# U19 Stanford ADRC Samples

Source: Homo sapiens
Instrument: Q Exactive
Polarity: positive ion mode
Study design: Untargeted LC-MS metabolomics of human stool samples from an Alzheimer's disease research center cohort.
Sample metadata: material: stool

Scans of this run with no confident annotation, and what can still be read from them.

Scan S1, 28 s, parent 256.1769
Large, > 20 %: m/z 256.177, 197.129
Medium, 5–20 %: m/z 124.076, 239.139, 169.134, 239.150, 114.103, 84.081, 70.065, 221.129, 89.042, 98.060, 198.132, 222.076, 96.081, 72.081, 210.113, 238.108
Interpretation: Ion formula probably C11H22N5O2+. This scan alone may not settle the call. (p = 0.73).
Fragment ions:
- 70.065 = C4H8N+
- 72.081 = C4H10N+
- 84.081 = C5H10N+
- 96.081 = C6H10N+
- 98.060 = C5H8NO+
- 114.103 = C5H12N3+
- 124.076 = C7H10NO+
- 169.134 = C9H17N2O+
- 197.129 = C10H17N2O2+
- 239.150 = C11H19N4O2+
- 256.177 = precursor
Possible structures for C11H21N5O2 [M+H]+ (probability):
- 0.08 CC(C)C1NC(=O)C(CCCNC(=N)N)NC1=O (in silico)
- 0.05 NC(N)=NCCCCNC(=O)C1CCCN1C=O
- 0.87 other

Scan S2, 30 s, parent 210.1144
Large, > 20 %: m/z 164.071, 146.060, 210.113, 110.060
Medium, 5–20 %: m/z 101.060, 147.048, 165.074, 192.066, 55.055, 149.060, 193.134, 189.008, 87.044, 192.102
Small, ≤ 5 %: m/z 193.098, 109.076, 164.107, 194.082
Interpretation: Fragments with one fitting formula: 110.060 C6H8NO+, 101.060 C5H9O2+, 87.044 C4H7O2+, 55.055 C4H7+. No confident formula. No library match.

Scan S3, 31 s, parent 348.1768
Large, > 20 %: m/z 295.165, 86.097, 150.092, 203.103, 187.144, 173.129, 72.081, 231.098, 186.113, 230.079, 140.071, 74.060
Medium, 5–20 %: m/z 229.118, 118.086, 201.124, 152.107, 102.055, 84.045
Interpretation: Likely formula C14H25N3O7 ([M+H]+, ion C14H26N3O7+). (p = 0.97).
Fragment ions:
- 72.081 = C4H10N+
- 74.060 = C3H8NO+
- 84.045 = C4H6NO+
- 86.097 = C5H12N+
- 102.055 = C4H8NO2+
- 118.086 = C5H12NO2+
- 140.071 = C7H10NO2+
- 150.092 = C9H12NO+
- 152.107 = C9H14NO+
- 173.129 = C8H17N2O2+
- 186.113 = C9H16NO3+
- 187.144 = C9H19N2O2+
- 201.124 = C9H17N2O3+
- 203.103 = C8H15N2O4+
- 229.118 = C10H17N2O4+
- 230.079 = C10H14O6+•
- 231.098 = C9H15N2O5+

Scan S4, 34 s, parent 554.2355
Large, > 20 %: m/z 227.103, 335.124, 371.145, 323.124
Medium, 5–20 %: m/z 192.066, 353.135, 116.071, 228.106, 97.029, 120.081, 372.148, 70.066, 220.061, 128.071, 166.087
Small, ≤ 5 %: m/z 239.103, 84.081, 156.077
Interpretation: Ion formula probably C25H36N3O11+. (p = 0.63).
Fragment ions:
- 70.066 = C4H8N+
- 84.081 = C5H10N+
- 97.029 = C5H5O2+
- 116.071 = C5H10NO2+
- 120.081 = C8H10N+
- 128.071 = C6H10NO2+
- 156.077 = C6H10N3O2+
- 166.087 = C9H12NO2+
- 192.066 = C10H10NO3+
- 220.061 = C11H10NO4+
- 227.103 = C10H15N2O4+
- 239.103 = C11H15N2O4+
- 323.124 = C15H19N2O6+
- 335.124 = C16H19N2O6+
- 353.135 = C16H21N2O7+
- 371.145 = C16H23N2O8+

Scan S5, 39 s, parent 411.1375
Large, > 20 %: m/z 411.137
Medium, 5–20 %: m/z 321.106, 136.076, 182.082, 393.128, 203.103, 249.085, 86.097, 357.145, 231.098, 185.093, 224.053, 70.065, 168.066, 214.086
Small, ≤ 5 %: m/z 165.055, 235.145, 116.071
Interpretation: Mass differences fit H2O to 393.128, C6H10O5 to 249.085. Fragments with one fitting formula: 168.066 C8H10NO3+, 136.076 C8H10NO+, 116.071 C5H10NO2+, 86.097 C5H12N+, 70.065 C4H8N+. Possible markers: 136.076 (tyrosine immonium), 86.097 (leucine or isoleucine immonium), 70.065 (proline immonium). Formula candidates: C16H24N2NaO9+, score 0.14. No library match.

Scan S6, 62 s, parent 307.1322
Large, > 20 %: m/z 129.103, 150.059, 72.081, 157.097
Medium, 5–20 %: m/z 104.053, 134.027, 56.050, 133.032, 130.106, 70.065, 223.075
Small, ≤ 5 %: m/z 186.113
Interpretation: Likely CCCCC(=O)NC(CCSCC(N)C(=O)O)C(=O)O or a close isomer (C12H22N2O5S, [M+H]+). (p = 0.90).
Fragment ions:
- 56.050 = C3H6N+
- 70.065 = C4H8N+
- 72.081 = C4H10N+
- 104.053 = C4H10NS+
- 129.103 = C6H13N2O+
- 133.032 = C5H9O2S+
- 134.027 = C4H8NO2S+
- 150.059 = C5H12NO2S+
- 157.097 = C7H13N2O2+
- 186.113 = C9H16NO3+
- 223.075 = C7H15N2O4S+
Possible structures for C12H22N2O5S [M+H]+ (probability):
- 0.43 CCCCC(=O)NC(CCSCC(N)C(=O)O)C(=O)O
- 0.57 other

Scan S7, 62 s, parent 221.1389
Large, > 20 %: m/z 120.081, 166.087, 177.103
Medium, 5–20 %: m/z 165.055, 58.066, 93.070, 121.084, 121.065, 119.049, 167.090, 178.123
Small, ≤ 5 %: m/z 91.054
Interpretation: Fragments with one fitting formula: 120.081 C8H10N+, 58.066 C3H8N+. Possible markers: 120.081 (phenylalanine immonium). No confident formula. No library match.

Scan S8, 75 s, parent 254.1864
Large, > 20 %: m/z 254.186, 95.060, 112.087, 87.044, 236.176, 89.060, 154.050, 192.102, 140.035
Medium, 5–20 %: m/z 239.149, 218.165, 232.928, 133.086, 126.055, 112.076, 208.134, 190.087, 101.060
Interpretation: Likely formula C13H23N3O2 ([M+H]+, ion C13H24N3O2+). (p = 0.87).
Fragment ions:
- 87.044 = C4H7O2+
- 95.060 = C5H7N2+
- 101.060 = C5H9O2+
- 112.076 = C6H10NO+
- 112.087 = C5H10N3+
- 126.055 = C6H8NO2+
- 208.134 = C12H18NO2+
- 218.165 = C13H20N3+
- 236.176 = C13H22N3O+
- 254.186 = precursor
